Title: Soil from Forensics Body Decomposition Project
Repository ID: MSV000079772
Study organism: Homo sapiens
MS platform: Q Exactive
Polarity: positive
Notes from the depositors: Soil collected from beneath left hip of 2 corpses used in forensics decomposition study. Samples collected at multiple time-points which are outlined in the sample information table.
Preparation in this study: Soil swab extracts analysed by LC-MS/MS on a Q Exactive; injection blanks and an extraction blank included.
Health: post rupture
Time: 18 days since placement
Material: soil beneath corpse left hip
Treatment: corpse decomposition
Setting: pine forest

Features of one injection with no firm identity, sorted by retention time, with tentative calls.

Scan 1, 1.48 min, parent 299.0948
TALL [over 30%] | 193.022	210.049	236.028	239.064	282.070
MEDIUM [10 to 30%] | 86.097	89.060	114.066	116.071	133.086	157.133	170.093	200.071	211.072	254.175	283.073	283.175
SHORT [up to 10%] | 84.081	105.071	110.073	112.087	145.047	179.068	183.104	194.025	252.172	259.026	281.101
Losses from the precursor: NH3 to 282.070. Low-mass fragments fit 170.093 C7H12N3O2+, 116.071 C5H10NO2+, 114.066 C4H8N3O+, 112.087 C5H10N3+, 105.071 C8H9+, 89.060 C4H9O2+, 86.097 C5H12N+, 84.081 C5H10N+.

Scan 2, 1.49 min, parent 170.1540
TALL [over 30%] | 89.071	95.086 [C7H11+]	112.112 [C7H14N+]	130.123 [C7H16NO+]	148.977	170.154 [precursor]
MEDIUM [10 to 30%] | 79.055 [C6H7+]	81.070 [C6H9+]	83.050 [C5H7O+]	83.086 [C6H11+]	93.070 [C7H9+]	97.102 [C7H13+]	99.081 [C6H11O+]	107.086 [C8H11+]	109.101 [C8H13+]	111.044	111.081 [C7H11O+]	123.081	124.086	125.096	125.961	126.091 [C7H12NO+]	128.107 [C7H14NO+]	130.966	135.080	153.091	154.123 [C9H16NO+]	162.055
Likely formula C10H19NO ([M+H]+, ion C10H20NO+). Estimated probability 0.74.

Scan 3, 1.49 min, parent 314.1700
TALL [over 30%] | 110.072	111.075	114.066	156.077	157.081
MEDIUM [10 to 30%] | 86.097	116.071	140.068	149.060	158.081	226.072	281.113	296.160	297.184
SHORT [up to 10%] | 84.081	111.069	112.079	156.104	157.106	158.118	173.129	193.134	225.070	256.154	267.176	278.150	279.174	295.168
Losses from the precursor: H2O to 296.160. Tentative formulas, best first: C14H24N3O5+ (score 0.50, explains 64%). Top candidate: [M+H]+ of C14H23N3O5. Under C14H24N3O5+: fragment formulas: 296.160 C14H22N3O4+, 278.150 C14H20N3O3+, 256.154 C13H22NO4+, 226.072 C10H12NO5+, 193.134 C11H17N2O+, 173.129 C8H17N2O2+, 158.118 C8H16NO2+, 158.081 C7H12NO3+, 156.077 C6H10N3O2+, 149.060 C9H9O2+, 114.066 C4H8N3O+, 110.072 C5H8N3+, 86.097 C5H12N+, 84.081 C5H10N+.

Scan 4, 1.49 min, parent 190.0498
TALL [over 30%] | 162.055 [C9H8NO2+]	190.050 [precursor]
MEDIUM [10 to 30%] | 130.123	163.058
SHORT [up to 10%] | 88.040	95.086	112.112	172.133
Tentatively Kynurenic acid, O=C(O)c1cc(=O)c2ccccc2[nH]1 (C10H7NO3, [M+H]+). Estimated probability 0.60.
Structure candidates for C10H7NO3 [M+H]+, most likely first: Kynurenic acid, O=C(O)c1cc(=O)c2ccccc2[nH]1 (0.60); 8-hydroxy-2-quinolinecarboxylic acid, O=C(O)c1ccc2cccc(O)c2n1 (0.10); other (0.30)

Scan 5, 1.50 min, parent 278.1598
TALL [over 30%] | 104.035 [C3H6NO3+]	114.066	184.133 [C10H18NO2+]	196.133 [C11H18NO2+]	242.139 [C12H20NO4+]	278.160 [precursor]
MEDIUM [10 to 30%] | 105.070 [C8H9+]	124.087	149.023 [C8H5O3+]	161.098	166.123 [C10H16NO+]	170.095	180.138 [C11H18NO+]	198.149 [C11H20NO2+]	202.143 [C10H20NO3+]	214.144 [C11H20NO3+]	224.128 [C12H18NO3+]	243.142	260.153	262.148
SHORT [up to 10%] | 84.045 [C4H6NO+]	93.071	95.087	107.050 [C7H7O+]	133.103	178.123 [C11H16NO+]	179.107 [C11H15O2+]	189.091 [C12H13O2+]
Best ion formula, uncertain: C12H24NO6+. This ion alone may not settle the call. Estimated probability 0.68.

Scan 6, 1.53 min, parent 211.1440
TALL [over 30%] | 95.061 [C5H7N2+]	112.087	193.134 [C11H17N2O+]	211.144 [precursor]
MEDIUM [10 to 30%] | 96.064	194.137
SHORT [up to 10%] | 79.055	81.034 [C5H5O+]	81.070	83.050	83.086	91.055	93.070	107.086	113.091	119.086	128.034	131.085	135.080	140.034	149.096	153.091	165.138 [C10H17N2+]	177.091	192.149	193.097	195.100	196.096
Likely formula C11H18N2O2 ([M+H]+, ion C11H19N2O2+). Estimated probability 0.83.

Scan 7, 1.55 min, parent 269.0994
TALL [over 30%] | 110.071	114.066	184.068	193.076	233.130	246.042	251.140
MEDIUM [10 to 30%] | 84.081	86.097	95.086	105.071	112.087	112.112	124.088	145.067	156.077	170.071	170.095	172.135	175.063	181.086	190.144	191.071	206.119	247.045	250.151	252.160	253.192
Low-mass fragments fit 156.077 C6H10N3O2+, 114.066 C4H8N3O+, 112.087 C5H10N3+, 110.071 C5H8N3+, 95.086 C7H11+.

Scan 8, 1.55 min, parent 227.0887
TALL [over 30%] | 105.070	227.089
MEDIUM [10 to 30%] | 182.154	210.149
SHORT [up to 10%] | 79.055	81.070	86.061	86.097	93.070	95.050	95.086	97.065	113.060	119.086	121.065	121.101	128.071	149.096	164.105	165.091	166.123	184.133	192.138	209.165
Tentative formulas, best first: C15H15S+ (score 0.23, explains 42%).

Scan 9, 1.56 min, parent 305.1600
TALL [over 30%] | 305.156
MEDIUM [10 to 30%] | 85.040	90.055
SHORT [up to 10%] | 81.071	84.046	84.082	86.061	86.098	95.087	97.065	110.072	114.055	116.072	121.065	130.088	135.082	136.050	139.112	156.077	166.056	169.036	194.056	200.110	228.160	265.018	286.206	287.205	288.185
Low-mass fragments fit 156.077 C6H10N3O2+, 114.055 C5H8NO2+, 110.072 C5H8N3+, 97.065 C6H9O+, 90.055 C3H8NO2+, 86.061 C4H8NO+, 85.040 C3H5N2O+.

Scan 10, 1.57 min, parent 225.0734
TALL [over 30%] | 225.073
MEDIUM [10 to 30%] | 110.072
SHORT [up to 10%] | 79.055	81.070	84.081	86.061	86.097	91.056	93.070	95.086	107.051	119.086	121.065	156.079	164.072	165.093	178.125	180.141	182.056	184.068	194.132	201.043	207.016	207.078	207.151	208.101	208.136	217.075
Low-mass fragments fit 110.072 C5H8N3+, 95.086 C7H11+, 93.070 C7H9+, 81.070 C6H9+, 79.055 C6H7+.

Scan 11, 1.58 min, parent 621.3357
TALL [over 30%] | 110.072 [C5H8N3+]	156.077 [C6H10N3O2+]	311.171
MEDIUM [10 to 30%] | 224.066 [C9H10N3O4+]	312.174
SHORT [up to 10%] | 111.075	156.102 [C8H14NO2+]	157.081	178.059	190.144	265.166	293.161	333.153
Likely formula C14H22N4O4 ([2M+H]+, ion C28H45N8O8+). This ion alone may not settle the call. Estimated probability 0.80.

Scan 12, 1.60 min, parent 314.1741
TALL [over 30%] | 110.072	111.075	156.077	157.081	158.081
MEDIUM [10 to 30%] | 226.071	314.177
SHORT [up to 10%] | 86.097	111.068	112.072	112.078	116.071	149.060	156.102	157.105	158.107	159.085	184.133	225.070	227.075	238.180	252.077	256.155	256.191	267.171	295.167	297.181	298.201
Low-mass fragments fit 158.081 C7H12NO3+, 110.072 C5H8N3+.

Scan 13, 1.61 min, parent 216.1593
TALL [over 30%] | 88.040 [C3H6NO2+]	100.076 [C5H10NO+]	143.070 [C7H11O3+]	144.081	158.154 [C9H20NO+]	172.133 [C9H18NO2+]	184.068	193.073	198.149 [C11H20NO2+]	216.159 [precursor]
MEDIUM [10 to 30%] | 86.097 [C5H12N+]	95.086 [C7H11+]	116.071 [C5H10NO2+]	135.080 [C9H11O+]	144.101 [C7H14NO2+]	153.091 [C9H13O2+]	154.122 [C9H16NO+]	156.138 [C9H18NO+]	160.076	170.070	171.091	175.063	180.138 [C11H18NO+]	194.943	200.128 [C10H18NO3+]	200.164
SHORT [up to 10%] | 93.070 [C7H9+]	170.154 [C10H20NO+]
Likely formula C11H21NO3 ([M+H]+, ion C11H22NO3+). Estimated probability 0.82.

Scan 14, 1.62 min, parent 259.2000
TALL [over 30%] | 86.097 [C5H12N+]	216.113	242.175 [C13H24NO3+]	259.201 [precursor]
MEDIUM [10 to 30%] | 84.081 [C5H10N+]	86.061 [C4H8NO+]	121.065 [C8H9O+]	139.075 [C8H11O2+]	143.107 [C8H15O2+]	184.133 [C10H18NO2+]	196.133 [C11H18NO2+]	200.128 [C10H18NO3+]	202.144 [C10H20NO3+]	223.180 [C13H23N2O+]	224.168	241.195	242.138
SHORT [up to 10%] | 93.071	123.080 [C8H11O+]	161.096	167.070	171.065	182.118 [C10H16NO2+]	186.105	198.149 [C11H20NO2+]	215.085	224.128	241.038
Likely formula C13H26N2O3 ([M+H]+, ion C13H27N2O3+). Class: Fatty Acyls. Estimated probability 0.86.
Structure candidates for C13H26N2O3 [M+H]+, most likely first: NCCCCCNC(=O)CCCCCCC(=O)O (in silico) (0.16); other (0.84)

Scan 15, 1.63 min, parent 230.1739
TALL [over 30%] | 95.086 [C7H11+]	230.175 [precursor]
MEDIUM [10 to 30%] | 100.076 [C5H10NO+]	138.091	172.133 [C9H18NO2+]	212.164 [C12H22NO2+]
SHORT [up to 10%] | 81.070 [C6H9+]	84.045 [C4H6NO+]	86.097 [C5H12N+]	93.070 [C7H9+]	96.089	97.065 [C6H9O+]	105.070 [C8H9+]	107.086 [C8H11+]	111.081 [C7H11O+]	112.076 [C6H10NO+]	112.112 [C7H14N+]	130.050 [C5H8NO3+]	130.123 [C7H16NO+]	139.075	144.044	148.060	156.102 [C8H14NO2+]	174.112 [C8H16NO3+]	190.144 [C9H20NO3+]	194.154 [C12H20NO+]	196.133 [C11H18NO2+]	214.144 [C11H20NO3+]
Best ion formula, uncertain: C12H24NO3+. This scan alone may not settle the call. Estimated probability 0.69.
